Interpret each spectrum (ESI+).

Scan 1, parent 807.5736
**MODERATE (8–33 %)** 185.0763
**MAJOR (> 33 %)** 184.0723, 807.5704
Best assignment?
Probably PC 38:6, C46H80NO8P, as [M+H]+. The selected precursor is its M+1 isotope peak. Estimated probability 0.83. It comes off at 2.2 min.

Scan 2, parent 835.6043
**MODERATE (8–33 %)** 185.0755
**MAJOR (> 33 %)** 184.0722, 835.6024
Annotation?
Probably PC 40:6, C48H84NO8P, as [M+H]+. The selected precursor is its M+1 isotope peak. Estimated probability 0.83. It comes off at 2.5 min.

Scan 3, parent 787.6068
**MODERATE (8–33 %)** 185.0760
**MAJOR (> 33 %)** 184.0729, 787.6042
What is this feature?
Composition C44H85NO8P+; not identified further. Likely class: Glycerophospholipids. The selected precursor is its M+1 isotope peak. Estimated probability 0.95. It comes off at 2.5 min.

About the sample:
Source: Homo sapiens
MS platform: 6545 Q-TOF LC/MS
Study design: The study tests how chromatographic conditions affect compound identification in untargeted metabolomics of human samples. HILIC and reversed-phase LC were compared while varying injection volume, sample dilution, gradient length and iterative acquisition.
Dose: 12 uL injection
Data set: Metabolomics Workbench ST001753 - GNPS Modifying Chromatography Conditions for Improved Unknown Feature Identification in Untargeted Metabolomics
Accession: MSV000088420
